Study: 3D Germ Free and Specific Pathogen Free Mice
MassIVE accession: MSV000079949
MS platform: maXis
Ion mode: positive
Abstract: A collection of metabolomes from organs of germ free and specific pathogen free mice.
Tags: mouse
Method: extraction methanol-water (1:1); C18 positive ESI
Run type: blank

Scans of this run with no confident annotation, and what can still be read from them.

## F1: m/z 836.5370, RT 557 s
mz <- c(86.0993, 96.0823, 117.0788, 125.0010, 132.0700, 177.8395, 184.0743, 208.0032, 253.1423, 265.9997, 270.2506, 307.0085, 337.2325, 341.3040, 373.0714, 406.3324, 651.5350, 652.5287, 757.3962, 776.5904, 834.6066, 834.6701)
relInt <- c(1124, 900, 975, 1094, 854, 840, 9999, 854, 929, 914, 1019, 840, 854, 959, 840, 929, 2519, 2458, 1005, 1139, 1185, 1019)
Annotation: A weak lead: PS 40:6, C46H78NO10P, [M+H]+. This scan alone may not settle the call.
Peak assignments: 406.3324: C25H44NO3+; 341.3040: C21H41O3+; 253.1423: C14H21O4+

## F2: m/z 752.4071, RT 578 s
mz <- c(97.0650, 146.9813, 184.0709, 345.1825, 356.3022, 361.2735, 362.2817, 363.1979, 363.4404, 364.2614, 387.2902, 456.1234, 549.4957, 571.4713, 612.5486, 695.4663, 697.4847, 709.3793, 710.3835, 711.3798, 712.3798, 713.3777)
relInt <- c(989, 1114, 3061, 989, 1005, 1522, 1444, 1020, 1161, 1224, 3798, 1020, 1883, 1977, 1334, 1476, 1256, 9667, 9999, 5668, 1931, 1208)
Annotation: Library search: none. No confident formula. Small ions: 97.0650 C6H9O+.

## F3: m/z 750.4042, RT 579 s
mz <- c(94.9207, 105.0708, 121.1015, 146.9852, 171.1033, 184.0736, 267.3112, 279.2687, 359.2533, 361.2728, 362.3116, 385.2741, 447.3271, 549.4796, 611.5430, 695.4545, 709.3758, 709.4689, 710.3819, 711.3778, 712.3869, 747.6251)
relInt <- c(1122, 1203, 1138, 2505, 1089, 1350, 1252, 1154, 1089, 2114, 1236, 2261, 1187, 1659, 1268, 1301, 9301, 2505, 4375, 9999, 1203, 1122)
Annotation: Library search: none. No confident formula. Small ions: 121.1015 C9H13+, 105.0708 C8H9+.

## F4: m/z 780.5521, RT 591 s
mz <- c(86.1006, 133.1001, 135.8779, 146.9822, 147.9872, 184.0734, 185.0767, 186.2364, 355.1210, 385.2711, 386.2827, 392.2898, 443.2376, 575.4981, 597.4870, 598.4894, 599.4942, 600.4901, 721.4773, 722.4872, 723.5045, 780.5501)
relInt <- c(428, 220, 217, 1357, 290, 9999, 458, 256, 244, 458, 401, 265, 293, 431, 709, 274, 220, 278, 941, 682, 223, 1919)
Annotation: Tentative composition C42H80NNaO8P+. Likely class: Glycerophospholipids.
Peak assignments: 780.5501: precursor; 721.4773: C39H71NaO8P+ (loss of C3H9N); 146.9822: C2H5NaO4P+

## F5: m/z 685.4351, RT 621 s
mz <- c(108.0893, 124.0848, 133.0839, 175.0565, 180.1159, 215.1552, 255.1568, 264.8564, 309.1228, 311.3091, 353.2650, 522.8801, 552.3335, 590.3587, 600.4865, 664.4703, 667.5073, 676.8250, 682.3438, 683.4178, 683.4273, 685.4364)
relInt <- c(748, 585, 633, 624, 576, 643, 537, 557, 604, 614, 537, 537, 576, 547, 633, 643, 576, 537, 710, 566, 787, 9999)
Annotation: Ion formula C42H63NaO4P+; adduct and structure open. This ion alone may not settle the call.

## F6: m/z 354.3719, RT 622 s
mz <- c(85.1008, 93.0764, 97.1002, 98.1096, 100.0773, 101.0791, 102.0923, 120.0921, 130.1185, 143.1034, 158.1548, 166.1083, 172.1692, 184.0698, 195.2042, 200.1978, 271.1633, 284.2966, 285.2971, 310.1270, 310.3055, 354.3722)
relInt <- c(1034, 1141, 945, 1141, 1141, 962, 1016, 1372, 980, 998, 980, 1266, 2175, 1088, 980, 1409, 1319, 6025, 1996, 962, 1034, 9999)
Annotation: Likely formula C23H47NO ([M+H]+, ion C23H48NO+).

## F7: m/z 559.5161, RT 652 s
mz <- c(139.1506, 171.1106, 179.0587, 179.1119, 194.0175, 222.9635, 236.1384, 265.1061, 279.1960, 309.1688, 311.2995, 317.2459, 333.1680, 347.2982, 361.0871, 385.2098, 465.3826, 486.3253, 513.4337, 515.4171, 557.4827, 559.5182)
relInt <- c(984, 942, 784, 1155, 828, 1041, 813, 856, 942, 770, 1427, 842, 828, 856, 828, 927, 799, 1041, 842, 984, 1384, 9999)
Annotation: Ion formula C34H68N2NaO2+; adduct and structure open. This ion alone may not settle the call.

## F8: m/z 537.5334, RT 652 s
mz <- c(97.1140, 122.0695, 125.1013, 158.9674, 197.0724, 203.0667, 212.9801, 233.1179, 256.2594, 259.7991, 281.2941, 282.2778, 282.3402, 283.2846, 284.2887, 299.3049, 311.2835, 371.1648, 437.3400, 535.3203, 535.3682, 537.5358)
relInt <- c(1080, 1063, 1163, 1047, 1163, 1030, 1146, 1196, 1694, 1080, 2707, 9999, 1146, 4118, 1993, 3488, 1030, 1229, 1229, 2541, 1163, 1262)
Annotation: Tentative composition C34H69N2O2+.

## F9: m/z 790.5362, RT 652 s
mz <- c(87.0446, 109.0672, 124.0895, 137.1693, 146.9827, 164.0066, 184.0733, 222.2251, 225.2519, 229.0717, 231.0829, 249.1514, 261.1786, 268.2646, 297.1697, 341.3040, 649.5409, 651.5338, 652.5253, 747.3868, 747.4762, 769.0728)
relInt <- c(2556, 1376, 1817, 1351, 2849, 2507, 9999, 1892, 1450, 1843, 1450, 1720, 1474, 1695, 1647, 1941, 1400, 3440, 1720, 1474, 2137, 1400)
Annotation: Tentative composition C45H77NO8P+. Likely class: Glycerophospholipids.
Peak assignments: 651.5338: C43H71O4+; 341.3040: C21H41O3+; 297.1697: C16H25O5+; 268.2646: C17H34NO+; 249.1514: C18H19N+•; 87.0446: C4H7O2+

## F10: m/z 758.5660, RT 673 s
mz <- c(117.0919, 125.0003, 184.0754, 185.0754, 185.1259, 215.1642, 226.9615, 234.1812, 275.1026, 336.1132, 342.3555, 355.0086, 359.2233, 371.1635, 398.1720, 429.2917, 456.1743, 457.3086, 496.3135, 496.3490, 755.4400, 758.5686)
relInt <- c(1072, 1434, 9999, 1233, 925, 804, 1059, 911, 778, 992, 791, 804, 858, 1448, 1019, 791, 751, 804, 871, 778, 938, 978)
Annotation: Likely formula C42H80NO8P ([M+H]+, ion C42H81NO8P+). Likely class: Glycerophospholipids.
Peak assignments: 758.5686: precursor; 457.3086: C25H46O5P+; 398.1720: C19H29NO6P+; 359.2233: C22H31O4+; 275.1026: C12H20O5P+; 215.1642: C12H23O3+; 125.0003: C2H6O4P+; 117.0919: C6H13O2+

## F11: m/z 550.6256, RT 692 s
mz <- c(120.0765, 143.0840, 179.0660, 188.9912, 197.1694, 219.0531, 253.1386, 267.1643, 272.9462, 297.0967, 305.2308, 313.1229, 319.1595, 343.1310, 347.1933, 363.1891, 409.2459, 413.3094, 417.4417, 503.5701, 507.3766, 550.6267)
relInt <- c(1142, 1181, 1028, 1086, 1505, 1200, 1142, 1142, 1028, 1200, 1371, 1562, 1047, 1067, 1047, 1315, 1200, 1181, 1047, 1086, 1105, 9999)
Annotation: Tentative composition C38H80N+. This scan alone may not settle the call. Much of the strong signal is not assigned to this ion.

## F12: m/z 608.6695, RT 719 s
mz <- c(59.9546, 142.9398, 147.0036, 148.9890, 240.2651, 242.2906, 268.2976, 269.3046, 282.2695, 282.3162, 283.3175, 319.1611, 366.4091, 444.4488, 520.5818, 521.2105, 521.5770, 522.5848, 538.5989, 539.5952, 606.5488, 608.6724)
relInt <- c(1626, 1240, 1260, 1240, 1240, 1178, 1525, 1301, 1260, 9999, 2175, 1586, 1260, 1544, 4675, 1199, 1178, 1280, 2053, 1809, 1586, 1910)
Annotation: Tentative composition C41H86NO+. Much of the strong signal is not assigned to this ion.

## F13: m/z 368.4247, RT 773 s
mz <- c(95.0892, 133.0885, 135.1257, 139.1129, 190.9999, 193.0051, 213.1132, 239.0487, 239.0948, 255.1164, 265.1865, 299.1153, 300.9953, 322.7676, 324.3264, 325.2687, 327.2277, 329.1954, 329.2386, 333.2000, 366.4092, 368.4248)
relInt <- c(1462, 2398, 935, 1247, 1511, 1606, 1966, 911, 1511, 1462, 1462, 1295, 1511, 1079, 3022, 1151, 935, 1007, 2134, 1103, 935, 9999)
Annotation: Tentative composition C25H54N+. Much of the strong signal is not assigned to this ion.

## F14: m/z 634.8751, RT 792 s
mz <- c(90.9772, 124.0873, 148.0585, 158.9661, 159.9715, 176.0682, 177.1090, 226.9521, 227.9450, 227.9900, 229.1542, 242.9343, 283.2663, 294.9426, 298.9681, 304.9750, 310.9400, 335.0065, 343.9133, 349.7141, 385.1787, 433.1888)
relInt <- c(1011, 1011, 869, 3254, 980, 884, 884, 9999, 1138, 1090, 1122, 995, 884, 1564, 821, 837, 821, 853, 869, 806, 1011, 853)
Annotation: Reads as inorganic or metal-containing ion. This scan alone may not settle the call.

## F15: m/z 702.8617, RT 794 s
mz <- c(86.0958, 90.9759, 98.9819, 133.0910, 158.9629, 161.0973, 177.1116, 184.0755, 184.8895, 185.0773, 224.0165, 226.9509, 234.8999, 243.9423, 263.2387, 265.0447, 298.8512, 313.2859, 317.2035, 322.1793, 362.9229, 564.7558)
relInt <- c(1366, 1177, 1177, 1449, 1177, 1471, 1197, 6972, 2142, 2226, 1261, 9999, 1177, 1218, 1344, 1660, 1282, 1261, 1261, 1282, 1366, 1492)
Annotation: Reads as salt cluster ion (C10H6O16F6Na9+). This scan alone may not settle the call.
